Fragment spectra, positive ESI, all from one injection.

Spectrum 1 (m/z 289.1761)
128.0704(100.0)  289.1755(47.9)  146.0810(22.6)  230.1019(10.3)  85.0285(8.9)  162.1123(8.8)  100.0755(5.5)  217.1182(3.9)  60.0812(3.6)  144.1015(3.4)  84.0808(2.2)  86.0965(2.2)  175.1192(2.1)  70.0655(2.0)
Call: Best ion formula, uncertain: C13H25N2O5+. Observed at 0.5 min.
Chance of each structure for C13H24N2O5 [M+H]+: CN(C)C(=O)CCC(=O)OC(CC(=O)[O-])C[N+](C)(C)C (in silico), p=0.12; not listed, p=0.88
Peak assignments: m/z 85.0285 C4H5O2+; m/z 100.0755 C5H10NO+ loss of C8H15NO4; m/z 128.0704 C6H10NO2+ loss of C7H15NO3; m/z 146.0810 C6H12NO3+ loss of C7H13NO2; m/z 162.1123 C7H16NO3+ loss of C6H9NO2; m/z 230.1019 C10H16NO5+ loss of C3H9N; m/z 289.1755 C13H25N2O5+ precursor

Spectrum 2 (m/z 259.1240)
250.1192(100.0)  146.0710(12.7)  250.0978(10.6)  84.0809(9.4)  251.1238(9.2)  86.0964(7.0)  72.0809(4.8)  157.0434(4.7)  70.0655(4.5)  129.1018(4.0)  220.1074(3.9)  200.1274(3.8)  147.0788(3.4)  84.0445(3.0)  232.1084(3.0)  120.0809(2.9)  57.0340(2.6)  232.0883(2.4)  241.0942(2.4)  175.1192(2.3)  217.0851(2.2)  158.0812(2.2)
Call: Small ions: 86.0964 C5H12N+, 84.0809 C5H10N+. Observed at 0.6 min.

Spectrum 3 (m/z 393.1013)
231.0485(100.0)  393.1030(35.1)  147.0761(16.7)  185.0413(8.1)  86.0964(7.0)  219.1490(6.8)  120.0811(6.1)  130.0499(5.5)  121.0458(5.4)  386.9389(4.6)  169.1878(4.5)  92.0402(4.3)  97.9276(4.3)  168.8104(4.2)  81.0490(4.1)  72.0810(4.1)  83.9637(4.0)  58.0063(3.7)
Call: Neutral losses: C6H10O5 to 231.0485. Small ions: 147.0761 C5H11N2O3+, 130.0499 C5H8NO3+, 120.0811 C8H10N+, 86.0964 C5H12N+. Observed at 0.8 min.

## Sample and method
Source given for the study: environmental samples
Mass spectrometer: Q Exactive
Study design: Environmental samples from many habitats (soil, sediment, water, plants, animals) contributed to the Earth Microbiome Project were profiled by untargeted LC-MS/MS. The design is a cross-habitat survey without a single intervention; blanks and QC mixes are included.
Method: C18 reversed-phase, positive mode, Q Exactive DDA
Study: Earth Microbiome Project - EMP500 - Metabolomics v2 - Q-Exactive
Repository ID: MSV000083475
